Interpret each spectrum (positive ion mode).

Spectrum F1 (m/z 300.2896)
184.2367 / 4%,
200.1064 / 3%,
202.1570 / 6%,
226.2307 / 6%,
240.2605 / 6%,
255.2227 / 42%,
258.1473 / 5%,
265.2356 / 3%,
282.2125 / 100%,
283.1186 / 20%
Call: Best ion formula, uncertain: C18H38NO2+. Some main peaks are unassigned, so the spectrum may be mixed. Elutes at 1667 s.

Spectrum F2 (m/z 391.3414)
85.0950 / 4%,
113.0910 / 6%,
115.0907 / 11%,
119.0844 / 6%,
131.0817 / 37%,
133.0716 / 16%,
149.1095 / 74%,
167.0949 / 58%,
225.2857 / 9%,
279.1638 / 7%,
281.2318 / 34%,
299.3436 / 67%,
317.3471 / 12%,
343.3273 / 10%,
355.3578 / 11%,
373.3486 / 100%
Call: The ion is C22H47O5+. This scan alone may not settle the call. Some main peaks are unassigned, so the spectrum may be mixed. Elutes at 1677 s.

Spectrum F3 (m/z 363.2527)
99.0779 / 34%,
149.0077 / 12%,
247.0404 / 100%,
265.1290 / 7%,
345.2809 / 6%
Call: The ion is C22H35O4+. This scan alone may not settle the call. Some main peaks are unassigned, so the spectrum may be mixed. Elutes at 1699 s.

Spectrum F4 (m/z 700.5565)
97.1011 / 9% C7H13+,
111.1167 / 6% C8H15+,
117.0908 / 12% C6H13O2+,
131.0701 / 4% C6H11O3+,
133.0856 / 100% C6H13O3+,
177.1118 / 25% C8H17O4+
Call: [M+NH4]+ of C36H74O11; a weak lead is CCCCCCCCCCCCCCCCOCCOCCOCCOCCOCCOCCOCCOCCOCCOCCO or something close to it. Likely class: Organooxygen compounds. Elutes at 1662 s.
Ranked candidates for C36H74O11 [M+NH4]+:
  CCCCCCCCCCCCCCCCOCCOCCOCCOCCOCCOCCOCCOCCOCCOCCO 31%
  something else 69%

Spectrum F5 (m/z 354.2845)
95.0854 / 6% C7H11+,
97.1010 / 4% C7H13+,
103.0752 / 100% C5H11O2+,
109.1010 / 8% C8H13+,
111.1166 / 3%,
119.0699 / 5% C5H11O3+,
123.1166 / 5% C9H15+,
163.1324 / 5% C8H19O3+,
326.3410 / 65%,
336.3612 / 14%
Call: Best ion formula, uncertain: C17H40NO6+. This spectrum alone may not be enough to confirm it. Elutes at 1642 s.

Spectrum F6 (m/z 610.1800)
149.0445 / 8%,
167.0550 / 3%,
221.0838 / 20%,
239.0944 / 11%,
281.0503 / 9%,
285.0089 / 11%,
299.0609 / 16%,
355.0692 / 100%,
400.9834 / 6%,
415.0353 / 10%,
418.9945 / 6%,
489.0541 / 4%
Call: Reads as siloxane background ion. Elutes at 1716 s.

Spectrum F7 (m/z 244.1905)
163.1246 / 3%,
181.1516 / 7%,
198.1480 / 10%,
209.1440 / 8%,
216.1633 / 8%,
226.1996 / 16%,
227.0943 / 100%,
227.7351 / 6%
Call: Likely formula C13H25NO3 ([M+H]+, ion C13H26NO3+). Some main peaks are unassigned, so the spectrum may be mixed. Elutes at 1673 s.

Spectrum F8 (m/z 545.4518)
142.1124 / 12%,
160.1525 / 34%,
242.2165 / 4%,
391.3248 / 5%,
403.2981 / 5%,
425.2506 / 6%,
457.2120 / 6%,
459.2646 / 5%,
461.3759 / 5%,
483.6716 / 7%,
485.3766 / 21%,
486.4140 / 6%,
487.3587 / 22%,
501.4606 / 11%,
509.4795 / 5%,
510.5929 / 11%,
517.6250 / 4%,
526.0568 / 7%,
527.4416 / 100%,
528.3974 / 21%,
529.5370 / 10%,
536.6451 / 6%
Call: Best ion formula, uncertain: C30H61N2O6+. Elutes at 1682 s.

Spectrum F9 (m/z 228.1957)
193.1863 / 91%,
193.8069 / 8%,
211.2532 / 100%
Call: Best ion formula, uncertain: C13H26NO2+. Some main peaks are unassigned, so the spectrum may be mixed. Elutes at 1666 s.

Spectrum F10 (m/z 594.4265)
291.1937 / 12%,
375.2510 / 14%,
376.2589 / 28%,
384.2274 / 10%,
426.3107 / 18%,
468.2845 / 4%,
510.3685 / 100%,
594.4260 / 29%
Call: Ranked ion formulas (unconfirmed): C36H56N3O4+ 0.30. Elutes at 1706 s.

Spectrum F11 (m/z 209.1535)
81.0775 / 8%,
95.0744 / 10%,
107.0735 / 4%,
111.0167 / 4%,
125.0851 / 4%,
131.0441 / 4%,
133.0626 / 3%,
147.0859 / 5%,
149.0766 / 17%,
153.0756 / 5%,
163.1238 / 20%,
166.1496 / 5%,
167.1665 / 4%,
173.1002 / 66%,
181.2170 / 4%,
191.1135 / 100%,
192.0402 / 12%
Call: The ion is C13H21O2+. This scan alone may not settle the call. Some main peaks are unassigned, so the spectrum may be mixed. Elutes at 1671 s.

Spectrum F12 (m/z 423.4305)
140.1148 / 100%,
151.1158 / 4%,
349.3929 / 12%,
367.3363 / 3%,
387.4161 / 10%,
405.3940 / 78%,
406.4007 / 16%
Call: Best ion formula, uncertain: C27H55N2O+. This scan alone may not settle the call. Elutes at 1656 s.

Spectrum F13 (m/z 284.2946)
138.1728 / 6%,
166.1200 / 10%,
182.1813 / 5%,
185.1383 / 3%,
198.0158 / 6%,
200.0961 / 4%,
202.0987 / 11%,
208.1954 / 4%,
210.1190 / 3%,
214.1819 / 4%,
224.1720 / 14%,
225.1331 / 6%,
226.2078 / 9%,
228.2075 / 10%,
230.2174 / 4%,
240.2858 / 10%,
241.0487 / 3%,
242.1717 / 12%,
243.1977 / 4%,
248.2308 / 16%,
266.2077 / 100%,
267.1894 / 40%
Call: Best ion formula, uncertain: C18H38NO+. Elutes at 1714 s.

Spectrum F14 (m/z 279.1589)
149.0229 / 100% C8H5O3+
Call: Likely formula C16H22O4 ([M+H]+, ion C16H23O4+). Likely class: Benzene and substituted derivatives. Elutes at 1698 s.
Ranked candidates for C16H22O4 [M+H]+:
  Dibutyl phthalate, CCCCOC(=O)c1ccccc1C(=O)OCCCC 30%
  Diisobutyl phthalate, CC(C)COC(=O)c1ccccc1C(=O)OCC(C)C 7%
  Octyl hydrogen phthalate, CCCCCCCCOC(=O)c1ccccc1C(=O)O 5%
  MEHP, CCCCC(CC)COC(=O)c1ccccc1C(=O)O 4%
  something else 54%

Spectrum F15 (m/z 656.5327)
97.1010 / 8% C7H13+,
111.1168 / 5% C8H15+,
117.0908 / 10% C6H13O2+,
131.0700 / 3%,
133.0856 / 100%,
177.1118 / 27%,
221.1374 / 3%
Call: [M+NH4]+ of C34H70O10; a weak lead is CCCCCCCCCCCCCCCCOCCOCCOCCOCCOCCOCCOCCOCCOCCO or something close to it. Likely class: Organooxygen compounds. Elutes at 1690 s.
Ranked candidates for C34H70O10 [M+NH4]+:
  CCCCCCCCCCCCCCCCOCCOCCOCCOCCOCCOCCOCCOCCOCCO 63%
  something else 37%

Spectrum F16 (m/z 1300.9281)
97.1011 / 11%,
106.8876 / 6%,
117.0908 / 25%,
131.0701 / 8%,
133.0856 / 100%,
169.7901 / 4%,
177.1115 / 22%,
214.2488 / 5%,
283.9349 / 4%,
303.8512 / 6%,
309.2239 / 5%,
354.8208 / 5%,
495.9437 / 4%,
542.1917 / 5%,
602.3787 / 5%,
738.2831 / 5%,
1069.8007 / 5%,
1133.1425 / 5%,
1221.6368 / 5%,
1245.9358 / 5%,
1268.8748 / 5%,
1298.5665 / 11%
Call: Low-mass fragments fit 133.0856 C6H13O3+, 131.0701 C6H11O3+, 117.0908 C6H13O2+, 97.1011 C7H13+. Possible markers: 133.0856 (polyethylene glycol unit). Elutes at 1715 s.

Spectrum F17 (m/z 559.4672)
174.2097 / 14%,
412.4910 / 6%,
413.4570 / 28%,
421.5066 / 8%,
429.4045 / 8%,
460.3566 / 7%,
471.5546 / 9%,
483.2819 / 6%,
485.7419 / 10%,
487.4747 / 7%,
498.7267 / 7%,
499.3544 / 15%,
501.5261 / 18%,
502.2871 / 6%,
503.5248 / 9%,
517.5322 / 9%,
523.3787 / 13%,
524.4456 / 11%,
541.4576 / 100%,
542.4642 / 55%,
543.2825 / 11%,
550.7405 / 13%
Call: Neutral losses: H2O to 541.4576. Ranked ion formulas (unconfirmed): C31H63N2O6+ 0.36. Elutes at 1684 s.

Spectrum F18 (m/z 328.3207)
97.1010 / 9% C7H13+,
111.1166 / 5% C8H15+,
117.0701 / 3%,
156.1380 / 3%,
170.1537 / 5% C10H20NO+,
184.1694 / 5% C11H22NO+,
198.1841 / 5% C12H24NO+,
212.2003 / 5% C13H26NO+,
226.2165 / 4%,
226.8851 / 4%,
240.2312 / 5% C15H30NO+,
254.2469 / 3%,
267.2675 / 17% C18H35O+,
268.2999 / 4% C18H38N+,
282.3155 / 5% C19H40N+,
286.3097 / 7% C18H40NO+,
298.3101 / 7% C19H40NO+,
300.3259 / 5% C19H42NO+,
310.3099 / 100% C20H40NO+,
310.3441 / 28%,
328.3230 / 42% C20H42NO2+ (precursor)
Call: [M+H]+ of C20H41NO2; a weak lead is NAE 18:0, CCCCCCCCCCCCCCCCCC(=O)NCCO or something close to it. Elutes at 1658 s.
Ranked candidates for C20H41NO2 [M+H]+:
  NAE 18:0, CCCCCCCCCCCCCCCCCC(=O)NCCO 34%
  N-(hydroxymethyl)-N-methyloctadecanamide, CCCCCCCCCCCCCCCCCC(=O)N(C)CO 7%
  something else 59%

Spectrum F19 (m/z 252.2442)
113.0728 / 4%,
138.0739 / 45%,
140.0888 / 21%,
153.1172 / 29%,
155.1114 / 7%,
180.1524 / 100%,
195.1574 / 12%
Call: The ion is C15H30N3+. This scan alone may not settle the call. Some main peaks are unassigned, so the spectrum may be mixed. Elutes at 1692 s.

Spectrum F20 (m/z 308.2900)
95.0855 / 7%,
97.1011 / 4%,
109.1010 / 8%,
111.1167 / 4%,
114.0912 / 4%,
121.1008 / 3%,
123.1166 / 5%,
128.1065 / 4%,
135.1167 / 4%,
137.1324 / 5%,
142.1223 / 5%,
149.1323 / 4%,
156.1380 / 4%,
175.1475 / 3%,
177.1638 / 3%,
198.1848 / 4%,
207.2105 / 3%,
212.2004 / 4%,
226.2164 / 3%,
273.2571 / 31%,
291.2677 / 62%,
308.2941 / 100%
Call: Low-mass fragments fit 97.1011 C7H13+, 95.0855 C7H11+. Elutes at 1649 s.

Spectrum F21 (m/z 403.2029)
291.0777 / 96% C15H16O4P+,
347.1400 / 100% C19H24O4P+,
403.2026 / 42% C23H32O4P+ (precursor)
Call: Best ion formula, uncertain: C23H32O4P+. Elutes at 1700 s.
Ranked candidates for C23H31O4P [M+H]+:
  Cc1cc2c(c(C(C)(C)C)c1)OP(=O)(O)Oc1c(cc(C)cc1C(C)(C)C)C2 16%
  something else 84%

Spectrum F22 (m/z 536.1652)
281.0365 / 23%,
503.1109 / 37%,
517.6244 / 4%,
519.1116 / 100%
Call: Reads as siloxane background ion. This scan alone may not settle the call. Elutes at 1710 s.

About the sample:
Organism or sample type: Homo sapiens
Mass spectrometer: LTQ Orbitrap Velos
Run details: time: 0 h; extract: MPLEx chloroform/methanol, organic phase; material: primary human airway epithelial cells; method: lipidomics, positive mode, LTQ Orbitrap Velos, HSS T3 column; treatment: icMERS-CoV infection
Title: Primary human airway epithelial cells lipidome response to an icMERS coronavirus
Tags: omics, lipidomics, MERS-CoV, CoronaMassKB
